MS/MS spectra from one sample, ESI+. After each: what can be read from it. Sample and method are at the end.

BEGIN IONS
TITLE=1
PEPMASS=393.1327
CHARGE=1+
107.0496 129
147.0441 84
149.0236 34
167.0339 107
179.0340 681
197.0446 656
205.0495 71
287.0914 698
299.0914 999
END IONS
Tentatively methylphelligrin A, COc1cc2c(c(O)c1Cc1ccccc1O)C(=O)CC(c1ccc(O)cc1)O2 or a related isomer (C23H20O6, [M+H]+). It comes off at 5.7 min.
Candidates for C23H20O6 [M+H]+, with the chance of each: COc1cc(O)c(Cc2ccccc2O)c(O)c1C(=O)C=Cc1ccc(O)cc1: 17% | methylphelligrin A, COc1cc2c(c(O)c1Cc1ccccc1O)C(=O)CC(c1ccc(O)cc1)O2: 14% | Methylphelligrin B, COc1cc(O)c2c(c1Cc1ccccc1O)OC(c1ccc(O)cc1)CC2=O: 11% | COc1cc(O)c(Cc2ccccc2O)c2c1C(=O)CC(c1ccc(O)cc1)O2 (in silico): 10% | none of these: 48%
Peaks: 107.0496 C7H7O+ | 147.0441 C9H7O2+ | 167.0339 C8H7O4+ | 179.0340 C9H7O4+ | 197.0446 C9H9O5+ loss of C14H12O | 205.0495 C11H9O4+ loss of C12H12O2 | 287.0914 C16H15O5+ loss of C7H6O | 299.0914 C17H15O5+ loss of C6H6O

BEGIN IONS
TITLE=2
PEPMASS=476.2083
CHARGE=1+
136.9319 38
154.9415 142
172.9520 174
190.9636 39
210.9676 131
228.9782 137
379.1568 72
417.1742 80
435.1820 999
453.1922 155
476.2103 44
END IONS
Tentative formulas, best first: C23H35NNaO6S+ 0.12. It comes off at 5.7 min.

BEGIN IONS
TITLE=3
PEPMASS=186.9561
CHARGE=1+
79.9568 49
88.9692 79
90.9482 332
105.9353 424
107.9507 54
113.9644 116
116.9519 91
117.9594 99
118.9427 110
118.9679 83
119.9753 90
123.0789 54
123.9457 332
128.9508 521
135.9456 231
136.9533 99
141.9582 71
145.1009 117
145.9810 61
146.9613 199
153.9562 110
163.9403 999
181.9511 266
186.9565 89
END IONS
Reads as inorganic or metal-containing ion. It comes off at 5.7 min.

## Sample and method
Species: Mus musculus
Mass spectrometer: Q Exactive
This injection: extract: methanol-water (4:1); diet phase: returned to normal diet; method: C18 reverse phase, ESI positive, Q Exactive, microflow; material: feces; health: healthy; treatment: normal diet (control); time: day 19
Dataset: 09182020 Mouse diet study microflow
